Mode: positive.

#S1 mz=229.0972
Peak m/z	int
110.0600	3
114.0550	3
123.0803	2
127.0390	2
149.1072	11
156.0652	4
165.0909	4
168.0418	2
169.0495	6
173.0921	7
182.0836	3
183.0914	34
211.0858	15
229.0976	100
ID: Ion C13H13N2O2+, likely [M+H]+ of C13H12N2O2; structure open. Estimated probability 0.90. Elutes at 3.8 min.
Annotated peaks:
- 110.0600: C6H8NO+
- 114.0550: C5H8NO2+
- 183.0914: C12H11N2+ loss of CH2O2
- 211.0858: C13H11N2O+ loss of H2O
- 229.0976: C13H13N2O2+ precursor

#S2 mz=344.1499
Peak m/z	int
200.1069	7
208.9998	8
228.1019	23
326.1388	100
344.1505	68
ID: Ion formula probably C19H22NO5+. Estimated probability 0.53. Elutes at 3.8 min.
Annotated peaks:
- 200.1069: C13H14NO+
- 228.1019: C14H14NO2+
- 326.1388: C19H20NO4+ loss of H2O
- 344.1505: C19H22NO5+ precursor

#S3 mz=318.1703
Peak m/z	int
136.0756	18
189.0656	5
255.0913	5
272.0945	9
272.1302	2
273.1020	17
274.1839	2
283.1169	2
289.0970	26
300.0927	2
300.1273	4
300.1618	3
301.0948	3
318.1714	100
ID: Ion formula probably C18H24NO4+. This scan alone may not settle the call. Elutes at 3.6 min.

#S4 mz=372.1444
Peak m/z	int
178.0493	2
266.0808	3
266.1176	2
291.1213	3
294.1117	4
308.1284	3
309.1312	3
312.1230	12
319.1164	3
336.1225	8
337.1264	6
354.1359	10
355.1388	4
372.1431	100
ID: Ion C20H22NO6+, likely [M+H]+ of C20H21NO6; structure open. Estimated probability 0.82. Elutes at 3.8 min.
Annotated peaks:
- 178.0493: C9H8NO3+
- 266.0808: C16H12NO3+
- 266.1176: C17H16NO2+
- 294.1117: C18H16NO3+ loss of C2H6O3
- 308.1284: C19H18NO3+ loss of CH2O2 + H2O
- 312.1230: C18H18NO4+ loss of C2H4O2
- 336.1225: C20H18NO4+ loss of 2 H2O
- 372.1431: C20H22NO6+ precursor

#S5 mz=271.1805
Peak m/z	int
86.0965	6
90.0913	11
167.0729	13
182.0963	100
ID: [M+H]+ of C17H22N2O, probably Doxylamine, CN(C)CCOC(C)(c1ccccc1)c1ccccn1. Class: Benzene and substituted derivatives. Estimated probability 0.87. Elutes at 3.6 min.
Candidates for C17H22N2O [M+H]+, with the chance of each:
- 87% Doxylamine, CN(C)CCOC(C)(c1ccccc1)c1ccccn1
- 13% other
Annotated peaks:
- 86.0965: C5H12N+
- 90.0913: C4H12NO+ from *OCCN(C)C
- 167.0729: C12H9N+•
- 182.0963: C13H12N+ from *C(C)(c1ccccc1)c1ccccn1

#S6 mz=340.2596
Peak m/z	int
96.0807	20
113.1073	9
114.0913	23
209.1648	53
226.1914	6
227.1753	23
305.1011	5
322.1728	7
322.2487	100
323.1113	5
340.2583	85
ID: Tentatively O=C1CCCCCNC(=O)CCCCCNC(=O)CCCCCN1 (C18H33N3O3, [M+H]+). Class: Lactams. Estimated probability 0.68. Elutes at 3.8 min.
Candidates, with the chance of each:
- 68% O=C1CCCCCNC(=O)CCCCCNC(=O)CCCCCN1 as [M+H]+
- 3% 6-[6-(6-aminohexanoylamino)hexanoylamino]hexanoic acid, NCCCCCC(=O)NCCCCCC(=O)NCCCCCC(=O)O as [M+H-H2O]+
- 29% other
Annotated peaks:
- 96.0807: C6H10N+
- 113.1073: C6H13N2+
- 114.0913: C6H12NO+
- 209.1648: C12H21N2O+
- 226.1914: C12H24N3O+
- 227.1753: C12H23N2O2+
- 322.2487: C18H32N3O2+ loss of H2O
- 340.2583: C18H34N3O3+ precursor

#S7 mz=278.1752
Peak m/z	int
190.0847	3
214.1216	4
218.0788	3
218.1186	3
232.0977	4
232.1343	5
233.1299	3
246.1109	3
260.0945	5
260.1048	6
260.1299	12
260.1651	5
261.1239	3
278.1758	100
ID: Ion formula probably C16H24NO3+. Elutes at 3.5 min.

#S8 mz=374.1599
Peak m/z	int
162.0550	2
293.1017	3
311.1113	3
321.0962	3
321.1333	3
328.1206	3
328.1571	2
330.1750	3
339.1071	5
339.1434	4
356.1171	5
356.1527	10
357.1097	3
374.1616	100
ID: Ion formula probably C20H24NO6+. This scan alone may not settle the call. Elutes at 3.7 min.

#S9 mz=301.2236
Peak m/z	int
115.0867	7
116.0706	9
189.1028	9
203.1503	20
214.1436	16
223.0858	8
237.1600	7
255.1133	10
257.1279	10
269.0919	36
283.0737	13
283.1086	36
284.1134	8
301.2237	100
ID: Small ions: 116.0706 C5H10NO2+, 115.0867 C5H11N2O+. Elutes at 3.7 min.

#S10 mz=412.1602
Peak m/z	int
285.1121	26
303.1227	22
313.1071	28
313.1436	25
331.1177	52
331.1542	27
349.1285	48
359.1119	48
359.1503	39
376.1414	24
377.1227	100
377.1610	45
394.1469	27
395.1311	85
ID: Ion C19H26NO9+, likely [M+NH4]+ of C19H22O9; structure open. Estimated probability 0.89. Elutes at 3.8 min.
Annotated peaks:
- 285.1121: C17H17O4+
- 303.1227: C17H19O5+
- 313.1071: C18H17O5+ loss of CH9NO4
- 331.1177: C18H19O6+ loss of CH7NO3
- 349.1285: C18H21O7+ loss of CH5NO2
- 359.1119: C19H19O7+ loss of 2 H2O + NH3
- 377.1227: C19H21O8+ loss of H2O + NH3

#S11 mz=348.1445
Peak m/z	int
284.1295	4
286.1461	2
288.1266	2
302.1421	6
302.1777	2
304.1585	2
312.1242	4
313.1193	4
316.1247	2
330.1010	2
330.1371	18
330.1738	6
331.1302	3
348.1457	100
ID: Ion C18H22NO6+, likely [M+H]+ of C18H21NO6; structure open. Elutes at 3.7 min.

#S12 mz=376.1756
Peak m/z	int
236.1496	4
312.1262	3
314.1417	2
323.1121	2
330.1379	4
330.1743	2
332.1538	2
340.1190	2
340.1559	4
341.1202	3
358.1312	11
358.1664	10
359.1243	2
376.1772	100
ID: Ion formula probably C20H26NO6+. Elutes at 3.4 min.

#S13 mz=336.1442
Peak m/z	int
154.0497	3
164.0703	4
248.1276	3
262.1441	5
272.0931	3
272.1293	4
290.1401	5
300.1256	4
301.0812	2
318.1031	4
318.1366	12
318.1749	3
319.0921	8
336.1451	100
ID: Neutral losses: C2H2O3 to 262.1441. Small ions: 154.0497 C7H8NO3+. Elutes at 3.8 min.

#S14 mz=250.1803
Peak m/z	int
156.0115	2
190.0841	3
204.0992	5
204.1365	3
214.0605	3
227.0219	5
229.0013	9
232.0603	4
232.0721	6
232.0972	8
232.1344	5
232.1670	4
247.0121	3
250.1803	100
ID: Ion formula probably C15H24NO2+. Elutes at 3.5 min.

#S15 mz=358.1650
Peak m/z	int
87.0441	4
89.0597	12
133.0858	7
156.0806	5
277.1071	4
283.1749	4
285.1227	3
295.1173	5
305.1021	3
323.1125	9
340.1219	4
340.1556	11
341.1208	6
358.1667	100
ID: Small ions: 156.0806 C11H10N+, 133.0858 C6H13O3+, 89.0597 C4H9O2+, 87.0441 C4H7O2+. Possible markers: 133.0858 (polyethylene glycol unit), 89.0597 (polyethylene glycol unit). Elutes at 3.7 min.

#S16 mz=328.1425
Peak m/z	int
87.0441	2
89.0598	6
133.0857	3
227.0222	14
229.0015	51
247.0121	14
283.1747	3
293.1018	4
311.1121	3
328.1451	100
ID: Small ions: 133.0857 C6H13O3+, 89.0598 C4H9O2+. Elutes at 3.7 min.

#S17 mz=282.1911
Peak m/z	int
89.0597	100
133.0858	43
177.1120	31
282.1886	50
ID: [M+NH4]+ of C12H24O6, probably 18-Crown-6, C1COCCOCCOCCOCCOCCO1. Estimated probability 0.79. Elutes at 3.6 min.
Candidates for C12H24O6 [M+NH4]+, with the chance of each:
- 79% 18-Crown-6, C1COCCOCCOCCOCCOCCO1
- 21% other
Annotated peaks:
- 89.0597: C4H9O2+
- 133.0858: C6H13O3+
- 177.1120: C8H17O4+
- 282.1886: C12H28NO6+ precursor

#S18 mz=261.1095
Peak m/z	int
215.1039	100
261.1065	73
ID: Neutral losses: CH2O2 to 215.1039. Formula candidates: C10H22KO5+ (score 0.11, explains 60%). Elutes at 3.8 min.

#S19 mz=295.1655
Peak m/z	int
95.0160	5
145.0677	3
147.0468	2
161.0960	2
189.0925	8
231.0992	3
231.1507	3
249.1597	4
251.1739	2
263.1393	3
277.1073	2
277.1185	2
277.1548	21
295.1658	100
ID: Ion C15H23N2O4+, likely [M+H]+ of C15H22N2O4; structure open. Estimated probability 0.72. Elutes at 3.7 min.
Annotated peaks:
- 161.0960: C11H13O+
- 249.1597: C14H21N2O2+ loss of CH2O2
- 263.1393: C14H19N2O3+ loss of CH4O
- 277.1548: C15H21N2O3+ loss of H2O
- 295.1658: C15H23N2O4+ precursor

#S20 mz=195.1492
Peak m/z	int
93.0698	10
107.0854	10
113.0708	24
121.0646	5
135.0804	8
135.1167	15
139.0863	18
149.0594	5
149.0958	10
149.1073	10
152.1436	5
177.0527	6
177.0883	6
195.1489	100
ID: Ion formula probably C11H19N2O+. Estimated probability 0.59. Elutes at 3.9 min.
Annotated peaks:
- 93.0698: C7H9+
- 107.0854: C8H11+ loss of C3H8N2O
- 113.0708: C5H9N2O+ loss of C6H10
- 121.0646: C8H9O+ loss of C3H10N2
- 135.0804: C9H11O+ loss of C2H8N2
- 135.1167: C10H15+ loss of CH4N2O
- 139.0863: C7H11N2O+ loss of C4H8
- 149.0958: C10H13O+ loss of CH6N2
- 149.1073: C9H13N2+ loss of C2H6O
- 152.1436: C10H18N+ loss of HNCO
- 195.1489: C11H19N2O+ precursor

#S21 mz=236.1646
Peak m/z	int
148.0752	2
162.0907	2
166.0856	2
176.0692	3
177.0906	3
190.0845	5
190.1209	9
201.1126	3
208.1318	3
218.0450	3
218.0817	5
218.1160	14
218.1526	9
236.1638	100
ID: Ion formula probably C14H22NO2+. Elutes at 3.6 min.

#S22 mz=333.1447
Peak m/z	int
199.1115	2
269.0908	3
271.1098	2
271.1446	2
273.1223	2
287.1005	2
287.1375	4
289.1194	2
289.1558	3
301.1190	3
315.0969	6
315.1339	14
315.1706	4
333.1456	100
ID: Ion C17H21N2O5+, likely [M+H]+ of C17H20N2O5; structure open. Elutes at 3.6 min.

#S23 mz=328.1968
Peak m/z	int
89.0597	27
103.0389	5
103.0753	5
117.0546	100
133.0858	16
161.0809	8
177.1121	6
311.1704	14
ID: [M+NH4]+ of C13H26O8, probably COC(=O)COCCOCCOCCOCCOCCO. Class: Carboxylic acids and derivatives. Estimated probability 0.73. Elutes at 3.8 min.
Candidates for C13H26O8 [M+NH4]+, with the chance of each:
- 73% COC(=O)COCCOCCOCCOCCOCCO
- 27% other
Annotated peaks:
- 89.0597: C4H9O2+ from *CCOCCO
- 103.0389: C4H7O3+
- 103.0753: C5H11O2+
- 117.0546: C5H9O3+
- 133.0858: C6H13O3+ from *CCOCCOCCO
- 161.0809: C7H13O4+
- 177.1121: C8H17O4+ from *CCOCCOCCOCCO
- 311.1704: C13H27O8+ loss of NH3

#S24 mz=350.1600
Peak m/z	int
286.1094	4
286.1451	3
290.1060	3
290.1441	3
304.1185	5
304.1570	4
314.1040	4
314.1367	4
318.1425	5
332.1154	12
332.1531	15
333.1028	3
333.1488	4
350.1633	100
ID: Neutral losses: C2H6O to 304.1185. Elutes at 3.4 min.

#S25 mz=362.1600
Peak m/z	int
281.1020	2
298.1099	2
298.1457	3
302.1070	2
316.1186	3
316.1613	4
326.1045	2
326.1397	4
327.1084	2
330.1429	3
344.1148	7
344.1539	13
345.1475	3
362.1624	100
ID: Neutral losses: 2 H2O to 326.1397, C2H6O to 316.1186. Elutes at 3.7 min.

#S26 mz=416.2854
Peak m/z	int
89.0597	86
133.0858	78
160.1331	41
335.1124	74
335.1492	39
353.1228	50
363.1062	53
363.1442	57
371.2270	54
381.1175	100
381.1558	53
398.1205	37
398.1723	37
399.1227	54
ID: Ion formula probably C18H42NO9+. Elutes at 3.6 min.

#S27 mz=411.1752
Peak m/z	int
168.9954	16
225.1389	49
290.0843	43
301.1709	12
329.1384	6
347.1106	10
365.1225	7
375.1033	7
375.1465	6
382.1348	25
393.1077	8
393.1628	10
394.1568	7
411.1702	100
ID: No annotation. Elutes at 3.6 min.

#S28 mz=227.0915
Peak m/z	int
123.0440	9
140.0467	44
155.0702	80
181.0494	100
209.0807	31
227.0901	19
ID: Tentatively COc1cc(C(=O)CCO)cc(OC)c1O or a related isomer (C11H14O5, [M+H]+). Class: Organooxygen compounds. Estimated probability 0.50. Elutes at 3.8 min.
Candidates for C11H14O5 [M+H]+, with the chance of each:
- 40% COc1cc(C(=O)CCO)cc(OC)c1O
- 60% other
Annotated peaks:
- 123.0440: C7H7O2+
- 140.0467: C7H8O3+•
- 155.0702: C8H11O3+ loss of C3H4O2
- 181.0494: C9H9O4+ loss of C2H6O
- 209.0807: C11H13O4+ loss of H2O
- 227.0901: C11H15O5+ precursor

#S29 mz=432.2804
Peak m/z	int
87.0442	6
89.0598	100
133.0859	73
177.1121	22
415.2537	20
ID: [M+NH4]+ of C18H38O10, probably Nonaethylene glycol, OCCOCCOCCOCCOCCOCCOCCOCCOCCO. Class: Organooxygen compounds. Estimated probability 0.88. Elutes at 3.9 min.
Candidates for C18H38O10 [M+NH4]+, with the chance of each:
- 88% Nonaethylene glycol, OCCOCCOCCOCCOCCOCCOCCOCCOCCO
- 12% other
Annotated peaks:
- 87.0442: C4H7O2+
- 89.0598: C4H9O2+ from *CCOCCO
- 133.0859: C6H13O3+ from *CCOCCOCCO
- 177.1121: C8H17O4+ from *CCOCCOCCOCCO
- 415.2537: C18H39O10+ loss of NH3

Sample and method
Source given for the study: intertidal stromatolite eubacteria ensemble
Instrument: Q Exactive
Sample metadata: method: C18 reverse phase, positive ESI, Q Exactive; site: S1; setting: stromatolite barrage pool; material: pool water (dissolved organic matter)
Title: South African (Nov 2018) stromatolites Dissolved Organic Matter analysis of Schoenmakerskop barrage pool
